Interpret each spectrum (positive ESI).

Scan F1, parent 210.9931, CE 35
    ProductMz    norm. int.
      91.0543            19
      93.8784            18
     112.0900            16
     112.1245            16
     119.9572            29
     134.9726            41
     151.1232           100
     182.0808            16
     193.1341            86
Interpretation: No annotation. The spectrum may be mixed. Retention 355 s.

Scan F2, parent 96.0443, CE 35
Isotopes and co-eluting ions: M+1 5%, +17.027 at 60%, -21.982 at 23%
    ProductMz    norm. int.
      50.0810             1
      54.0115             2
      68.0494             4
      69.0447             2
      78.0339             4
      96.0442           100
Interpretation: Ion C5H6NO+, likely [M+H]+ of C5H5NO; structure open. Confidence 0.77. Retention 356 s.
Assigned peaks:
- 68.0494 C4H6N+ (CO lost)
- 78.0339 C5H4N+ (H2O lost)
- 96.0442 precursor
Possible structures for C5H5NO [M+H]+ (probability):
- 4-Pyridinol, O=c1cc[nH]cc1 0.27
- not listed 0.73

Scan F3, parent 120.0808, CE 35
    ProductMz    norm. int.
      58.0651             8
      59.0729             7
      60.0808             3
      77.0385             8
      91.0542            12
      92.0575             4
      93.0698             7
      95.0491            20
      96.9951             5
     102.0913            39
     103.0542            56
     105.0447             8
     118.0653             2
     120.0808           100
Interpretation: Mass differences fit NH3 to 103.0542. Low-mass fragments fit 103.0542 C8H7+, 93.0698 C7H9+, 91.0542 C7H7+, 77.0385 C6H5+. The spectrum may be mixed. Retention 360 s.

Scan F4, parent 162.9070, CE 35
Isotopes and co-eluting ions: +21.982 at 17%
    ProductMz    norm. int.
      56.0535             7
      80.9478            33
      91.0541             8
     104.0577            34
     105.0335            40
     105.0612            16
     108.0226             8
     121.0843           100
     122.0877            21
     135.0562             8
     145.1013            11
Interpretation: Unassigned. Retention 371 s.

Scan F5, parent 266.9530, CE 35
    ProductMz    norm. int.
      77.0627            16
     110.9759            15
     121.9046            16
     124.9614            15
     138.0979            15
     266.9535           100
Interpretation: Reads as inorganic or metal-containing ion. Confidence 0.65. Retention 396 s.

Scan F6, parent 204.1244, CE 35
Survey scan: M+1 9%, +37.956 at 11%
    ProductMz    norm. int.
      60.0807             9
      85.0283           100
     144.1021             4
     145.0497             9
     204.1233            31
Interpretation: Low-mass fragments fit 145.0497 C6H9O4+, 85.0283 C4H5O2+, 60.0807 C3H10N+. Retention 407 s.

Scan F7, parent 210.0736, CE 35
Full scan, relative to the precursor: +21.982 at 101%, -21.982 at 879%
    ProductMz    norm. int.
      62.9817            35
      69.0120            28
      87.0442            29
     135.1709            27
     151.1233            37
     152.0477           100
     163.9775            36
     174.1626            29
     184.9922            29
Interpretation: Composition C8H13NNaO4+; not identified further. This ion alone may not settle the call. Some main peaks are unassigned, so the spectrum may be mixed. Retention 415 s.

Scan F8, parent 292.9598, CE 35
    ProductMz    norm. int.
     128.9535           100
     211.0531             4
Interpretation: Reads as inorganic or metal-containing ion. Confidence 0.65. Retention 429 s.

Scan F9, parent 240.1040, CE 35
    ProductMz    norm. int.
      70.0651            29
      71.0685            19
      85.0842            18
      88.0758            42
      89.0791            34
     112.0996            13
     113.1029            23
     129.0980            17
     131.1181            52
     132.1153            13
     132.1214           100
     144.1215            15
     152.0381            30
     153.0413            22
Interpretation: Low-mass fragments fit 88.0758 C4H10NO+, 70.0651 C4H8N+. Retention 434 s.

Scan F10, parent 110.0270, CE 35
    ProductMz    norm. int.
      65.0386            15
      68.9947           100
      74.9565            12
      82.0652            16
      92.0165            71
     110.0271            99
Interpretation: Composition C2H8NO2S+; not identified further. Retention 448 s.

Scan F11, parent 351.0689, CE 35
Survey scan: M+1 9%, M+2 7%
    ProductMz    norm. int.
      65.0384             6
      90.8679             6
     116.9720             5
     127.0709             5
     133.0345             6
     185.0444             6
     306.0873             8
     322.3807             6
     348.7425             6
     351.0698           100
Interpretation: Composition C11H20KO10+; not identified further. This ion alone may not settle the call. Retention 475 s.

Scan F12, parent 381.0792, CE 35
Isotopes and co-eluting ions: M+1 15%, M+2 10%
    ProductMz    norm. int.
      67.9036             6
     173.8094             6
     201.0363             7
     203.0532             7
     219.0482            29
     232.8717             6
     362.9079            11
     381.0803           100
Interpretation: Ion C15H18NaO10+, likely [M+Na]+ of C15H18O10; structure open. This scan alone may not settle the call. Confidence 0.73. Retention 475 s.
Assigned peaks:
- 201.0363 C6H10NaO6+ (C9H8O4 lost)
- 203.0532 C6H12NaO6+ (C9H6O4 lost)
- 219.0482 C6H12NaO7+ (C9H6O3 lost)
- 381.0803 precursor
Possible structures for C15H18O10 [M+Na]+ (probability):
- O=C(C=Cc1ccc(O)c(O)c1)OOCC1OC(O)C(O)C(O)C1O 0.11
- not listed 0.89

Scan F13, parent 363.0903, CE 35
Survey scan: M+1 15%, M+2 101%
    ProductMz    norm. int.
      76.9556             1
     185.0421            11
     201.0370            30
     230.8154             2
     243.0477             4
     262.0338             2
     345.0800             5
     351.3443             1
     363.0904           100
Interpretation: Ion C12H20NaO11+, likely [M+Na]+ of C12H20O11; structure open. Confidence 0.81. Retention 476 s.
Assigned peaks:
- 185.0421 C6H10NaO5+ (C6H10O6 lost)
- 201.0370 C6H10NaO6+ (C6H10O5 lost)
- 243.0477 C8H12NaO7+ (C4H8O4 lost)
- 345.0800 C12H18NaO10+ (H2O lost)
- 363.0904 precursor
Possible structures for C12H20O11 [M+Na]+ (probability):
- lactobiono-1,5-lactone, O=C1OC(CO)C(OC2OC(CO)C(O)C(O)C2O)C(O)C1O 0.35
- CC1OC(O)(OC2C(=O)OC(C(O)CO)C2O)C(O)C(O)C1O 0.04
- not listed 0.61

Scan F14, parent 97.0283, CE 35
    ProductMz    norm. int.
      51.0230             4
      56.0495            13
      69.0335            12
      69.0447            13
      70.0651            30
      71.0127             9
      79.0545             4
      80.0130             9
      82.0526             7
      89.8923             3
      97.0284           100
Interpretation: Mass differences fit CO to 69.0335. Low-mass fragments fit 71.0127 C3H3O2+, 69.0335 C4H5O+, 51.0230 C4H3+. The spectrum may be mixed. Retention 477 s.

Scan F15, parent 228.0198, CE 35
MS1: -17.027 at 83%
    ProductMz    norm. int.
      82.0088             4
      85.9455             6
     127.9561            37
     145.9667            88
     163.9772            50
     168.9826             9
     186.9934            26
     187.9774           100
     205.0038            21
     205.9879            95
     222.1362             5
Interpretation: Reads as inorganic or metal-containing ion. Confidence 0.80. Retention 478 s.

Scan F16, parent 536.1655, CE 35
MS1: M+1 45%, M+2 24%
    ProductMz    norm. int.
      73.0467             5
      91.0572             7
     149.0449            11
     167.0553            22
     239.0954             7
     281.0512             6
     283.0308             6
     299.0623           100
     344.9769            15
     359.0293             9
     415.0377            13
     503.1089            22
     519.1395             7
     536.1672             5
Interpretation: Reads as siloxane background ion. Confidence 0.95. Retention 488 s.

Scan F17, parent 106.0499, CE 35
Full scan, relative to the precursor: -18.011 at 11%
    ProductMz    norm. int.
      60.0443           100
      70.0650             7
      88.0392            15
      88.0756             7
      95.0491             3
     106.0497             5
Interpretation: [M+H]+ of C3H7NO3, probably SERINE, NC(CO)C(=O)O. Confidence 0.83. Retention 497 s.
Assigned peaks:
- 60.0443 C2H6NO+ (CH2O2 lost)
- 88.0392 C3H6NO2+ (H2O lost)
- 106.0497 precursor
Possible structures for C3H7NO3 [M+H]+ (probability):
- SERINE, NC(CO)C(=O)O 0.83
- not listed 0.17

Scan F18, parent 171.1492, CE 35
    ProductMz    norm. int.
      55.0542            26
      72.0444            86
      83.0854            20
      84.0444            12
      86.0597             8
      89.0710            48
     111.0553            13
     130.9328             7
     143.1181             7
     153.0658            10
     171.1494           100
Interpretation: Ion C9H19N2O+, likely [M+H]+ of C9H18N2O; structure open. Confidence 0.85. Retention 508 s.
Assigned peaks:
- 55.0542 C4H7+ (C5H12N2O lost)
- 72.0444 C3H6NO+ (C6H13N lost)
- 83.0854 C6H11+ (C3H8N2O lost)
- 84.0444 C4H6NO+ (C5H13N lost)
- 86.0597 C4H8NO+ (C5H11N lost)
- 89.0710 C3H9N2O+ (C6H10 lost)
- 143.1181 C7H15N2O+ (C2H4 lost)
- 171.1494 precursor
Possible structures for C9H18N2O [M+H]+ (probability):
- 3-Cyclohexyl-1,1-dimethylurea, CN(C)C(=O)NC1CCCCC1 0.27
- not listed 0.73

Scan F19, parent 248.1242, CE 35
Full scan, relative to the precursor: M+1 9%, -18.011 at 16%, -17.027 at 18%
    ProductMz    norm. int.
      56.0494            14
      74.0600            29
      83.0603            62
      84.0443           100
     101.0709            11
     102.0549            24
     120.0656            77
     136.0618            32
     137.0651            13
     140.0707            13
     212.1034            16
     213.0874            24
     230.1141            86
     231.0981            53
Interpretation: [M+H]+ of C9H17N3O5; a weak lead is Glutaminyl-threonine, CC(O)C(NC(=O)C(N)CCC(N)=O)C(=O)O or something close to it. Class: Carboxylic acids and derivatives. Confidence 0.58. Retention 516 s.
Assigned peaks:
- 56.0494 C3H6N+ (C6H12N2O5 lost)
- 74.0600 C3H8NO+ (C6H10N2O4 lost)
- 83.0603 C4H7N2+ (C5H11NO5 lost)
- 84.0443 C4H6NO+ (C5H12N2O4 lost)
- 101.0709 C4H9N2O+ (C5H9NO4 lost)
- 102.0549 C4H8NO2+ (C5H10N2O3 lost)
- 120.0656 C4H10NO3+ (C5H8N2O2 lost)
- 140.0707 C7H10NO2+ (C2H8N2O3 lost)
- 212.1034 C9H14N3O3+ (2 H2O lost)
- 213.0874 C9H13N2O4+ (H2O + NH3 lost)
- 230.1141 C9H16N3O4+ (H2O lost)
- 231.0981 C9H15N2O5+ (NH3 lost)
Possible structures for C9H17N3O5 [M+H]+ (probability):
- Glutaminyl-threonine, CC(O)C(NC(=O)C(N)CCC(N)=O)C(=O)O 0.58
- not listed 0.42

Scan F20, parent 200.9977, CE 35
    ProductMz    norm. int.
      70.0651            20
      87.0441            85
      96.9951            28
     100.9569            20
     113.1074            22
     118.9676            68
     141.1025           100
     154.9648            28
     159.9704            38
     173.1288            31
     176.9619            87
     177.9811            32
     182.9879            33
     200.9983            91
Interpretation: Reads as inorganic or metal-containing ion. Confidence 0.80. The spectrum may be mixed. Retention 531 s.

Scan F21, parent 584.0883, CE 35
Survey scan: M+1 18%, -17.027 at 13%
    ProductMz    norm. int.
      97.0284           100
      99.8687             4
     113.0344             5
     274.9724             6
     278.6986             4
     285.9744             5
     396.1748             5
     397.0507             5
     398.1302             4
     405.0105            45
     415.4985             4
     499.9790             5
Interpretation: [M+NH4]+ of C15H24N2O17P2; a weak lead is Uridine diphosphate glucose, O=c1nc(O)ccn1C1OC(COP(=O)(O)OP(=O)(O)OC2OC(CO)C(O)C(O)C2O)C(O)C1O or something close to it. Class: Pyrimidine nucleotides. Confidence 0.57. Retention 558 s.
Assigned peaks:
- 97.0284 C5H5O2+
- 113.0344 C4H5N2O2+
- 274.9724 C5H9O9P2+
- 285.9744 C9H5NO8P+
- 398.1302 C14H24NO12+ (CH4N2O5P2 lost)
- 405.0105 C9H15N2O12P2+ (C6H13NO5 lost)
Possible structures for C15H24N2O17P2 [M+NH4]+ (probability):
- Uridine diphosphate glucose, O=c1nc(O)ccn1C1OC(COP(=O)(O)OP(=O)(O)OC2OC(CO)C(O)C(O)C2O)C(O)C1O 0.57
- not listed 0.43

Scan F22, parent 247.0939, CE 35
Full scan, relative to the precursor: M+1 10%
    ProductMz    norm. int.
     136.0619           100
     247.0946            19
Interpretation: Composition C10H11N6O2+; not identified further. This scan alone may not settle the call. Confidence 0.93. Retention 566 s.
Assigned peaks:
- 136.0619 C5H6N5+ (C5H5NO2 lost)
- 247.0946 precursor
Possible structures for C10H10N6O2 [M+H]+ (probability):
- Nc1ncnc2c1ncn2C1CCC(=O)NC1=O (in silico) 0.08
- O=C1CCC(C(=O)Nc2ncnc3nc[nH]c23)N1 (in silico) 0.04
- not listed 0.88

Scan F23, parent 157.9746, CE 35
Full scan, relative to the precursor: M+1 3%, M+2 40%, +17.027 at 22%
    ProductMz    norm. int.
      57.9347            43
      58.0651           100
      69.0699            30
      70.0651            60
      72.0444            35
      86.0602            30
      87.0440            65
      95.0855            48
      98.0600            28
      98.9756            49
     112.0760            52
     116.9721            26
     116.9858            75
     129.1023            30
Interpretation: Not annotated. Retention 575 s.

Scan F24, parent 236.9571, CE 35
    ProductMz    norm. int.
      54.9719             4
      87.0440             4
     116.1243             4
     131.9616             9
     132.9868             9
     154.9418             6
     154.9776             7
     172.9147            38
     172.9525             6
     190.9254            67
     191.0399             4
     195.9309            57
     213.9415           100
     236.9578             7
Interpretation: Reads as inorganic or metal-containing ion. Confidence 0.80. Retention 576 s.

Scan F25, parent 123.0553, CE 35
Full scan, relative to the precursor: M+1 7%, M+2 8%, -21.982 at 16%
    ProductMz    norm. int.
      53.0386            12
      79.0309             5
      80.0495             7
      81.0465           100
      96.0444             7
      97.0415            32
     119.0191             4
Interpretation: Composition C6H7N2O+; not identified further. Some main peaks are unassigned, so the spectrum may be mixed. Retention 579 s.

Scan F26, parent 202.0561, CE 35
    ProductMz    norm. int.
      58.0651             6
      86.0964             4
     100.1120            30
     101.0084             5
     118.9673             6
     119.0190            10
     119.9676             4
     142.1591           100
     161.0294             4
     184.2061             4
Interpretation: Not annotated. The spectrum may be mixed. Retention 583 s.

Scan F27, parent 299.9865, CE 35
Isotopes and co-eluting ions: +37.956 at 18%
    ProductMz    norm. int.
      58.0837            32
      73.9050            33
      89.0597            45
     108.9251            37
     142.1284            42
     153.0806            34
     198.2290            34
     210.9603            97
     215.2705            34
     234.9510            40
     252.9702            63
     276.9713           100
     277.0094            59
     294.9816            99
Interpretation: Reads as inorganic or metal-containing ion. This scan alone may not settle the call. Confidence 0.78. Retention 583 s.

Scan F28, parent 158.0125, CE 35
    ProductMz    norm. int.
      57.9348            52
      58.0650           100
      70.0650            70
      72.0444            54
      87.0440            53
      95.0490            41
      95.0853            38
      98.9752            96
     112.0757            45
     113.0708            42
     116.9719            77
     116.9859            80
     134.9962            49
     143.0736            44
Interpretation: Reads as inorganic or metal-containing ion. This scan alone may not settle the call. Confidence 0.78. The spectrum may be mixed. Retention 584 s.

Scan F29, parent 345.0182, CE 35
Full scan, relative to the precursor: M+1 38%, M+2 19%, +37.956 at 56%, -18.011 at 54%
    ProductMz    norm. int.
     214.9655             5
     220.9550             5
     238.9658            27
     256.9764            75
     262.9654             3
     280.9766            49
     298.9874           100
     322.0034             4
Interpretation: Reads as inorganic or metal-containing ion. Confidence 0.80. Retention 584 s.

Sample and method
Species: Homo sapiens
MS platform: Thermo Orbitrap Fusion Lumos Tribrid
This injection: material: pre-infusion CD19 CAR-T cells; method: HILIC positive mode; clinical group: leukemia; sample source: CAR-T cells; outcome: Long term responders
Dataset: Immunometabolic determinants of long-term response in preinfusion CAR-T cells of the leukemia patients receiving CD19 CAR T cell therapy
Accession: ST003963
